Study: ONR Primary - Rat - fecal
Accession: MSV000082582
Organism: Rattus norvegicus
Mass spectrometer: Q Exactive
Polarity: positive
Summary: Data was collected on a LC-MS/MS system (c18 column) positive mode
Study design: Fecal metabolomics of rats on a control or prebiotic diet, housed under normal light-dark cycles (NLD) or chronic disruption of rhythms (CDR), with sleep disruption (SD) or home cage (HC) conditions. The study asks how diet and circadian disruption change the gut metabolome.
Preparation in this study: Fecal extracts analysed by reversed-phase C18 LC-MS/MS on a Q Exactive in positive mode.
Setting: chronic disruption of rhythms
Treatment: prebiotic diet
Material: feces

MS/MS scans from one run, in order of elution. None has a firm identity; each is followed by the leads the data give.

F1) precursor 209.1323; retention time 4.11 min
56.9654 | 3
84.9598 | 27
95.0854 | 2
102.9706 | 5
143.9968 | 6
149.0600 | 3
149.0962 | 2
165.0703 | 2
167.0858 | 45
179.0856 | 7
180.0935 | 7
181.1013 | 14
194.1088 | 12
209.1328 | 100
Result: Neutral losses: C2H4 to 181.1013, C3H6 to 167.0858. Ion formula probably C16H17+.

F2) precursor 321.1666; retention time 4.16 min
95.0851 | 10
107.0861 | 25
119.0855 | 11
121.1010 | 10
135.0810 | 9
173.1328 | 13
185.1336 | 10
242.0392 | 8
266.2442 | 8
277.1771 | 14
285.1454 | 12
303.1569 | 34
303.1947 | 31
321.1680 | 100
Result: Neutral losses: H2O to 303.1569, 2 H2O to 285.1454, CO2 to 277.1771. Ion formula probably C16H26NaO5+.

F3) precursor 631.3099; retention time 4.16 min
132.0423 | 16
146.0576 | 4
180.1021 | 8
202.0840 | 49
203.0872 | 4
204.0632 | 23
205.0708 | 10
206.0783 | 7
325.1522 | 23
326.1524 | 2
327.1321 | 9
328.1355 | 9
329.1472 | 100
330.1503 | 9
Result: Ion formula probably C33H44N4NaO7+.
Ranked candidates for C33H44N4O7 [M+Na]+: CCC1=C(C)C(Cc2[nH]c(Cc3[nH]c(CC4NC(=O)C(C)=C4CCO)c(C)c3CCC(=O)O)c(CCC(=O)O)c2C)NC1=O: 0.25 | none of these: 0.75

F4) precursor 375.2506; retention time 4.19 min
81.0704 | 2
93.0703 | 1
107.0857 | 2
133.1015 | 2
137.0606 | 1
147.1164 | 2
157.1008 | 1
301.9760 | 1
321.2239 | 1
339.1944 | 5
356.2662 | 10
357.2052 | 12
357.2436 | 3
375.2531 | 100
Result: Ion formula probably C23H35O4+. A better scan would help confirm this.

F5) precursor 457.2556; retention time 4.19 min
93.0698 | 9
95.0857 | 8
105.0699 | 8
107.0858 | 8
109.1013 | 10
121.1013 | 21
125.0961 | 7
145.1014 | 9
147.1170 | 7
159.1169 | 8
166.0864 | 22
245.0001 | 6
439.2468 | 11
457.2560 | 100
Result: Neutral losses: H2O to 439.2468. Ion C25H38NaO6+, likely [M+Na]+ of C25H38O6; structure open. A better scan would help confirm this.

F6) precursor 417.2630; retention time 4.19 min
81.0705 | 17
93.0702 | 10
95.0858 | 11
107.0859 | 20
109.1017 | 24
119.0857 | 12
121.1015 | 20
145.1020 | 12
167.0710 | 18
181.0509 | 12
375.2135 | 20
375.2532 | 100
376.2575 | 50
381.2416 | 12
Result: Neutral losses: 2 H2O to 381.2416, C2H2O to 375.2532. Ion C25H37O5+, likely [M+H]+ of C25H36O5; structure open.
Ranked candidates for C25H36O5 [M+H]+: manoalide, CC(=CCCC1=CCC(C2=CC(=O)OC2O)OC1O)CCC1=C(C)CCCC1(C)C: 0.46 | Pregnenolone succinate, CC(=O)C1CCC2C3CC=C4CC(OC(=O)CCC(=O)O)CCC4(C)C3CCC12C: 0.05 | CC(=CC=C1OC(=O)C=C1C)CCC1C(C)(O)CC(O)C2C(C)(C=O)CCCC12C: 0.04 | none of these: 0.45

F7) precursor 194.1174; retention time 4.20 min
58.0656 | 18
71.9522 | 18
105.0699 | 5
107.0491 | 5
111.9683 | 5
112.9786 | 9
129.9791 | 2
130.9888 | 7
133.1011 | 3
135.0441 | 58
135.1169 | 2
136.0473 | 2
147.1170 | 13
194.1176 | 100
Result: Neutral losses: C3H9N to 135.0441. Ion C11H16NO2+, likely [M]+ of C11H16NO2; structure open.
Ranked candidates for C11H16NO2 [M]+: (4-carboxyphenyl)methyl-trimethylazanium, C[N+](C)(C)Cc1ccc(C(=O)O)cc1: 0.48 | (3-carboxyphenyl)methyl-trimethylazanium, C[N+](C)(C)Cc1cccc(C(=O)O)c1: 0.03 | none of these: 0.49

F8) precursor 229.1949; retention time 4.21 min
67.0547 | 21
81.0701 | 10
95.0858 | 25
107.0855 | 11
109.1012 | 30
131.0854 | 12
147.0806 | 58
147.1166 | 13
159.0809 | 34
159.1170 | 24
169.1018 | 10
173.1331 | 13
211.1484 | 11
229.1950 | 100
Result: Neutral losses: C4H8 to 173.1331. Ion formula probably C17H25+.
